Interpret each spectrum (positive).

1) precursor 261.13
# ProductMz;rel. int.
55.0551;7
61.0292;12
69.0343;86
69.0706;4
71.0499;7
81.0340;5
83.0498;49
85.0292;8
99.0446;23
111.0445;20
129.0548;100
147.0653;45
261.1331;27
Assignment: Formula: undetermined. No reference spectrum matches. It comes off at 1.3 min.

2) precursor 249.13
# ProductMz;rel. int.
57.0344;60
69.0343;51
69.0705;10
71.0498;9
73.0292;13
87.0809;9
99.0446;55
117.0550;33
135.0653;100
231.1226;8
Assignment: Small ions: 87.0809 C5H11O+. Formula: undetermined. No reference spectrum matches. It comes off at 1.4 min.

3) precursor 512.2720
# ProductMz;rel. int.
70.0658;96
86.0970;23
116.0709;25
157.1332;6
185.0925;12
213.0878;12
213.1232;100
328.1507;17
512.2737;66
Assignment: Small ions: 116.0709 C5H10NO2+, 86.0970 C5H12N+. Formula: undetermined. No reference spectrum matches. It comes off at 1.9 min.

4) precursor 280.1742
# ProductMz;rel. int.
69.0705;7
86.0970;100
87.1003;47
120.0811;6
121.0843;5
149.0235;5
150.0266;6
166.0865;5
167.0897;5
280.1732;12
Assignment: Ion C15H23N2O3+, likely [M+H]+ of C15H22N2O3; structure open. What was isolated is the M+1 isotope of that ion. It comes off at 2.0 min.

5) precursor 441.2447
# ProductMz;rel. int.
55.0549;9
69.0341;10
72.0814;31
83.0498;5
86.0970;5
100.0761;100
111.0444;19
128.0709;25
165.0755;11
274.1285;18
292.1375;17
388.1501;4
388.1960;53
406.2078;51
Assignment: Small ions: 128.0709 C6H10NO2+, 111.0444 C6H7O2+, 100.0761 C5H10NO+, 86.0970 C5H12N+, 69.0341 C4H5O+. Formula: undetermined. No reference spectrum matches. It comes off at 2.3 min.

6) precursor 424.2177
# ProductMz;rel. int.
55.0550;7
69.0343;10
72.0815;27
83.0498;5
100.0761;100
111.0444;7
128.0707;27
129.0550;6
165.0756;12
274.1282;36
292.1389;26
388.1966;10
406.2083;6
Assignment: Small ions: 129.0550 C6H9O3+, 128.0707 C6H10NO2+, 111.0444 C6H7O2+, 100.0761 C5H10NO+. Formula: undetermined. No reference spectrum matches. It comes off at 2.4 min.

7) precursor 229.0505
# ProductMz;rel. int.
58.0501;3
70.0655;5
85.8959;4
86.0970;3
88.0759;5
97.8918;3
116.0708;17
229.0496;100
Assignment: Small ions: 88.0759 C4H10NO+, 70.0655 C4H8N+. Formula: undetermined. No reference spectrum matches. It comes off at 2.5 min.

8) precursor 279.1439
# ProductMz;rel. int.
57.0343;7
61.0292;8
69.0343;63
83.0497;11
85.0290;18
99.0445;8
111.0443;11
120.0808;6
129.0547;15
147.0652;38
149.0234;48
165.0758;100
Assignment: Small ions: 165.0758 C6H13O5+, 147.0652 C6H11O4+, 129.0547 C6H9O3+, 120.0808 C8H10N+, 99.0445 C5H7O2+, 85.0290 C4H5O2+, 83.0497 C5H7O+. Formula: undetermined. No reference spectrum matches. It comes off at 2.5 min.

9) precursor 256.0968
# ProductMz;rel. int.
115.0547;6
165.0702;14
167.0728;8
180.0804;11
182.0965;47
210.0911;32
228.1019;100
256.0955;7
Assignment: Small ions: 115.0547 C9H7+. Formula: undetermined. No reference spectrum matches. It comes off at 2.7 min.

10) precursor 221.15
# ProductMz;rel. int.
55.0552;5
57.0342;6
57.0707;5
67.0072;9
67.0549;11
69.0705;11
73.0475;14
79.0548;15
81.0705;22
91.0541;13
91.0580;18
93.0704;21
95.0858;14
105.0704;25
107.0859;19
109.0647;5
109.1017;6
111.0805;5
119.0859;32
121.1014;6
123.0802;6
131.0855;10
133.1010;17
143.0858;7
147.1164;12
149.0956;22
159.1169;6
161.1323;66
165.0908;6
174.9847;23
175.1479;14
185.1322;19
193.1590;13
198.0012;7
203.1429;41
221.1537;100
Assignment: Small ions: 111.0805 C7H11O+, 109.1017 C8H13+, 95.0858 C7H11+, 69.0705 C5H9+. Formula: undetermined. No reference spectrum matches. It comes off at 2.8 min.

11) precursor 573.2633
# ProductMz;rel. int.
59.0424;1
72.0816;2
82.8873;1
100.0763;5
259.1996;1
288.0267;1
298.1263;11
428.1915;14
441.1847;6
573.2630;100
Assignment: Small ions: 100.0763 C5H10NO+. Formula: undetermined. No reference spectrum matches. It comes off at 2.8 min.

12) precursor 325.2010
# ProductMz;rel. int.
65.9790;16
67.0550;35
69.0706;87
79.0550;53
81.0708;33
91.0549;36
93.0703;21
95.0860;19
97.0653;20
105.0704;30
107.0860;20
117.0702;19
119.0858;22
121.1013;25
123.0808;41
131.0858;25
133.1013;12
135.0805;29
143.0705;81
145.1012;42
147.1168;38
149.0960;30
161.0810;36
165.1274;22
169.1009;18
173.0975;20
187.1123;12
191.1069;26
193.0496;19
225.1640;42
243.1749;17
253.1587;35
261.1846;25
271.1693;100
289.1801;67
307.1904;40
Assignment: Small ions: 165.1274 C11H17O+, 161.0810 C7H13O4+, 149.0960 C10H13O+, 147.1168 C11H15+, 145.1012 C11H13+, 143.0705 C7H11O3+, 135.0805 C9H11O+, 133.1013 C10H13+, 131.0858 C10H11+, 123.0808 C8H11O+, 121.1013 C9H13+, 119.0858 C9H11+, 117.0702 C9H9+, 107.0860 C8H11+, 105.0704 C8H9+, 97.0653 C6H9O+, 95.0860 C7H11+, 93.0703 C7H9+, 91.0549 C7H7+. Formula: undetermined. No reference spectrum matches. It comes off at 3.0 min.

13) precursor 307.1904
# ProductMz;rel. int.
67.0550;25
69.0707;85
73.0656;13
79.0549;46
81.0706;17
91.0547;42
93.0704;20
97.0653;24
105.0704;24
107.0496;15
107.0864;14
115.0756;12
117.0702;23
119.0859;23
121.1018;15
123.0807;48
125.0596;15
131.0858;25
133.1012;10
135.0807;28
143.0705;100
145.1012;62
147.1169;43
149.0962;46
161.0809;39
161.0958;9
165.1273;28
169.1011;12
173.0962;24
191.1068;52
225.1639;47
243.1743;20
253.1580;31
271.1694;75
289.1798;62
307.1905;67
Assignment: Small ions: 165.1273 C11H17O+, 161.0809 C7H13O4+, 149.0962 C10H13O+, 147.1169 C11H15+, 145.1012 C11H13+, 143.0705 C7H11O3+, 135.0807 C9H11O+, 133.1012 C10H13+, 131.0858 C10H11+, 125.0596 C7H9O2+, 123.0807 C8H11O+, 121.1018 C9H13+, 119.0859 C9H11+, 117.0702 C9H9+, 115.0756 C6H11O2+, 107.0496 C7H7O+, 105.0704 C8H9+, 97.0653 C6H9O+, 93.0704 C7H9+, 91.0547 C7H7+. Formula: undetermined. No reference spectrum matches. It comes off at 3.0 min.

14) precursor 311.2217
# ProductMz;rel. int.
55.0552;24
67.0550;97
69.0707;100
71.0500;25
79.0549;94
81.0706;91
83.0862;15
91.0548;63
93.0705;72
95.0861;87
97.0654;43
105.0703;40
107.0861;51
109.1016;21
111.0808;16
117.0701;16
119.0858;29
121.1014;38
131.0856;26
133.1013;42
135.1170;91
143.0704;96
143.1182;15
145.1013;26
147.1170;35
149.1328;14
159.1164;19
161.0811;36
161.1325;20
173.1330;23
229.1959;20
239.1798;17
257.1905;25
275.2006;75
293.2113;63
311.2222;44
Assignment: Small ions: 161.1325 C12H17+, 161.0811 C7H13O4+, 149.1328 C11H17+, 147.1170 C11H15+, 143.0704 C7H11O3+, 135.1170 C10H15+, 133.1013 C10H13+, 121.1014 C9H13+, 119.0858 C9H11+, 111.0808 C7H11O+, 109.1016 C8H13+, 107.0861 C8H11+, 105.0703 C8H9+, 97.0654 C6H9O+, 95.0861 C7H11+, 93.0705 C7H9+, 91.0548 C7H7+. Formula: undetermined. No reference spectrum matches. It comes off at 3.0 min.

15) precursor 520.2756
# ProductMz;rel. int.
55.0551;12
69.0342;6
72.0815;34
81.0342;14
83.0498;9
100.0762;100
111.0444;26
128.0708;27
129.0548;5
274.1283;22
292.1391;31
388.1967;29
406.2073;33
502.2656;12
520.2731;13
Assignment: Small ions: 129.0548 C6H9O3+, 128.0708 C6H10NO2+, 111.0444 C6H7O2+, 100.0762 C5H10NO+. Formula: undetermined. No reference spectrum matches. It comes off at 3.0 min.

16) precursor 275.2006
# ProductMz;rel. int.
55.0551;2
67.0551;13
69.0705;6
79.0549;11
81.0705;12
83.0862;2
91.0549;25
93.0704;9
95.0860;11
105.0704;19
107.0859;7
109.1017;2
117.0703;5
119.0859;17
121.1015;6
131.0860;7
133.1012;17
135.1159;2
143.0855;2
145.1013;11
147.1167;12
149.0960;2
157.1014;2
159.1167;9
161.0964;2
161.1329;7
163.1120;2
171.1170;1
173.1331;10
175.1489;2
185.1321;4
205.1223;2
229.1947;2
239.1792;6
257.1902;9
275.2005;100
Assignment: Small ions: 173.1331 C13H17+, 171.1170 C13H15+, 163.1120 C11H15O+, 161.1329 C12H17+, 159.1167 C12H15+, 157.1014 C12H13+, 149.0960 C10H13O+, 147.1167 C11H15+, 145.1013 C11H13+, 143.0855 C11H11+, 133.1012 C10H13+, 131.0860 C10H11+, 121.1015 C9H13+, 119.0859 C9H11+, 117.0703 C9H9+, 109.1017 C8H13+, 107.0859 C8H11+, 105.0704 C8H9+, 95.0860 C7H11+, 93.0704 C7H9+. Formula: undetermined. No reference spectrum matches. It comes off at 3.0 min.

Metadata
Species: Cladosporium cladosporioides
Acquired on: Q Exactive Plus
Preparation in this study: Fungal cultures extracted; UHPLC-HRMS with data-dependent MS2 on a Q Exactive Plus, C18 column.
Sample metadata: method: UHPLC-HRMS ddMS2 C18 Q Exactive Plus
Study: environmental fungi dataset 01
